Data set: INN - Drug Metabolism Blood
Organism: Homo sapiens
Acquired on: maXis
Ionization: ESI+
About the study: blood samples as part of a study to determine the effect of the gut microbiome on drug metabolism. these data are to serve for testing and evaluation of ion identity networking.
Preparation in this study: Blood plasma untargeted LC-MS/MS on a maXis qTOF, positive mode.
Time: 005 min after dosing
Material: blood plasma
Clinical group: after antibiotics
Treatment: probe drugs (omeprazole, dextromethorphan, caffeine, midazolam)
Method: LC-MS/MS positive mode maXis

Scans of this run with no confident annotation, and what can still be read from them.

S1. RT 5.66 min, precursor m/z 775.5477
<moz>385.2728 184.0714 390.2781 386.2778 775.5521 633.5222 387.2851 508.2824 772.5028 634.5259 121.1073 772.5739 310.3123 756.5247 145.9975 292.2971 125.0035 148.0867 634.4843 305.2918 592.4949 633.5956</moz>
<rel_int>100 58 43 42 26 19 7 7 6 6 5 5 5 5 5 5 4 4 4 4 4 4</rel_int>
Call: Best ion formula, uncertain: C45H77NO7P+. What was isolated is the M+1 isotope of that ion.

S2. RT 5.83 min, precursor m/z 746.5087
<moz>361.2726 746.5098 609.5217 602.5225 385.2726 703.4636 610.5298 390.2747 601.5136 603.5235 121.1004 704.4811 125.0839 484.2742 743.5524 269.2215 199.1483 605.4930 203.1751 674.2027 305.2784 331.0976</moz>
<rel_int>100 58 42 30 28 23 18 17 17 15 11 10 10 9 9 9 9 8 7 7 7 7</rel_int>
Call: Probably PE O-36:5, C41H74NO7P, as [M+Na]+. This ion alone may not settle the call.
Peak formulas, by exact mass: 746.5098 C41H74NNaO7P+ precursor; 703.4636 C39H69NaO7P+; 609.5217 C39H70NaO3+; 305.2784 C19H38NaO+; 199.1483 C15H19+

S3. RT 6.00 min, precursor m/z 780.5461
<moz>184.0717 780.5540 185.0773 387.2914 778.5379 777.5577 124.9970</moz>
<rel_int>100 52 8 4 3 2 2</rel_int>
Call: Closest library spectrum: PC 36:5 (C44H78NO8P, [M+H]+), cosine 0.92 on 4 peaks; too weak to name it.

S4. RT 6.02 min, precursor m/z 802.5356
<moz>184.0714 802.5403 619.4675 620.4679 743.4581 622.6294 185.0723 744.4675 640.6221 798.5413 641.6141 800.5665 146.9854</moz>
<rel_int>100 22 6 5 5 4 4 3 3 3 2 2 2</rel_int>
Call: Tentatively the lipid PC 38:8 (C46H76NO8P, [M+H]+).
Peak formulas, by exact mass: 802.5403 C46H77NO8P+ precursor; 743.4581 C43H68O8P+; 184.0714 C5H15NO4P+

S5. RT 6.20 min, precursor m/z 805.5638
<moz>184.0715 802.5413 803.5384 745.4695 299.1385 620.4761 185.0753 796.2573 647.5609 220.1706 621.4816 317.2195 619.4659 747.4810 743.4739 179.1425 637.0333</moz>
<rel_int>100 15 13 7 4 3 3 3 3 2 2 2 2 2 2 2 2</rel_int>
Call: Tentatively the lipid PC 38:7 (C46H78NO8P, [M+H]+). What was isolated is the M+1 isotope of that ion.

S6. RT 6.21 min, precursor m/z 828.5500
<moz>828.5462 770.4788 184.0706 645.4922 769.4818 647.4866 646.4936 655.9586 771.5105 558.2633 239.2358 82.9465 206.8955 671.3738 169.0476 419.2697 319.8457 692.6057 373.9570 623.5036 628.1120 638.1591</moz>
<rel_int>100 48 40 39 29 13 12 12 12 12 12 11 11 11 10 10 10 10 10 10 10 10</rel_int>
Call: Probably PC 38:6, C46H80NO8P, as [M+Na]+. This ion alone may not settle the call.
Peak formulas, by exact mass: 828.5462 C46H80NNaO8P+ precursor; 770.4788 C42H70NNaO8P+; 769.4818 C43H71NaO8P+; 671.3738 C36H57NaO8P+; 558.2633 C28H42NNaO7P+; 239.2358 C16H31O+

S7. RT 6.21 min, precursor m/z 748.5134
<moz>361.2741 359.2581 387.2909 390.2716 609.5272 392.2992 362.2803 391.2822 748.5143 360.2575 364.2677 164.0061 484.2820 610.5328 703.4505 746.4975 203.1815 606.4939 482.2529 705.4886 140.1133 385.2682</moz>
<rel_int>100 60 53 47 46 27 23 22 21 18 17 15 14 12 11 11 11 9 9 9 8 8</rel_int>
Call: Precursor loses C2H7N to 703.4505. Formula candidates: C39H75NO10P+ 0.24.

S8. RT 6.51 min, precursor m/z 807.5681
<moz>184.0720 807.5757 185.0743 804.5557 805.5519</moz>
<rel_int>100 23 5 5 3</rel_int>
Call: Probably PC 38:6, C46H80NO8P, as [M+H]+. What was isolated is the M+1 isotope of that ion.

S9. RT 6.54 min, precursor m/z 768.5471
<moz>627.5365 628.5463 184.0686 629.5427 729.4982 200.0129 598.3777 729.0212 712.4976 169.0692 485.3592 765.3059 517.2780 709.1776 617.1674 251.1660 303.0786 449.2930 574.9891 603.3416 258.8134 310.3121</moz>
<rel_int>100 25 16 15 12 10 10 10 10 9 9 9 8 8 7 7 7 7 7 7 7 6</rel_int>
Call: Probably PE 38:4, C43H78NO8P, as [M+H]+.
Peak formulas, by exact mass: 712.4976 C39H71NO8P+; 627.5365 C41H71O4+; 310.3121 C20H40NO+; 251.1660 C15H23O3+; 200.0129 C7H7NO4P+

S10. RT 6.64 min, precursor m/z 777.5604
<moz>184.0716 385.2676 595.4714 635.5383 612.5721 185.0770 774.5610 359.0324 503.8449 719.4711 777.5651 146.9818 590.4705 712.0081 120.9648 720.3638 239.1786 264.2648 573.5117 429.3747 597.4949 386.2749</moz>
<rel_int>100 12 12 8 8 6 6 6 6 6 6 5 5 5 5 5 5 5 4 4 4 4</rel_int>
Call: Best ion formula, uncertain: C45H79NO7P+.

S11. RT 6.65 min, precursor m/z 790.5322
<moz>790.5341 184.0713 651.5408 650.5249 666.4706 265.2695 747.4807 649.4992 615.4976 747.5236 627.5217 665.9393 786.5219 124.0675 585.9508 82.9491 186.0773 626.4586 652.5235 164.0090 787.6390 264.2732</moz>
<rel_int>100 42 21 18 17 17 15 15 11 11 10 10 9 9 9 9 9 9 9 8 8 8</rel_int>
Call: Best ion formula, uncertain: C45H77NO8P+. A better scan would help confirm this.

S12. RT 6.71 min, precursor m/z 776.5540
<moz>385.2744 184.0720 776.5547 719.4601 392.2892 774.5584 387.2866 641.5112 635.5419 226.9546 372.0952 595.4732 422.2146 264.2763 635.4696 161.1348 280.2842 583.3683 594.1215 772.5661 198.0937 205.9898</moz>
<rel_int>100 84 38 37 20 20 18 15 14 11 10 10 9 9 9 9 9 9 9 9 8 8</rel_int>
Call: Ion formula C45H79NO7P+; adduct and structure open. Likely class: Glycerophospholipids. A better scan would help confirm this.
Peak formulas, by exact mass: 776.5547 C45H79NO7P+ precursor; 635.5419 C43H71O3+; 392.2892 C20H43NO4P+; 387.2866 C25H39O3+; 198.0937 C13H12NO+; 184.0720 C5H15NO4P+

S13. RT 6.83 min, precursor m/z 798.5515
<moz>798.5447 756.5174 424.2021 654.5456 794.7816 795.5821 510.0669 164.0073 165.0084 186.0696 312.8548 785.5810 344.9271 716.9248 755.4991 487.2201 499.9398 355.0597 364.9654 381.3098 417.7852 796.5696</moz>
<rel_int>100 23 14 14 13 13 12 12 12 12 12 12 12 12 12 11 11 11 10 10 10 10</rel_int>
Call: Best ion formula, uncertain: C45H78NNaO7P+. This ion alone may not settle the call.

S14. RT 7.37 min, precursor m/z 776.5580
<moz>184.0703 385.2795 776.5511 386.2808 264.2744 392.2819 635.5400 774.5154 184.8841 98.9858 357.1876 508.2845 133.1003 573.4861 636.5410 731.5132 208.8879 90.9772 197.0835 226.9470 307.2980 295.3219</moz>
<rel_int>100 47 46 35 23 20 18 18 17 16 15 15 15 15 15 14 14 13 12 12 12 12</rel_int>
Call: Best ion formula, uncertain: C45H79NO7P+. A better scan would help confirm this.

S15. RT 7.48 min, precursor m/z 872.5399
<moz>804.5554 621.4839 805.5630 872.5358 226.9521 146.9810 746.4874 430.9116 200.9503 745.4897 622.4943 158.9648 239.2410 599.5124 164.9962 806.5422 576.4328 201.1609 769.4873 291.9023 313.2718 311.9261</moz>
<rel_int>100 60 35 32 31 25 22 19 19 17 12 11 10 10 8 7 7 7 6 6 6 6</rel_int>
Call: Best ion formula, uncertain: C47H80NNaO10P+. This ion alone may not settle the call.
Peak formulas, by exact mass: 872.5358 C47H80NNaO10P+ precursor; 313.2718 C19H37O3+; 146.9810 C2H5NaO4P+
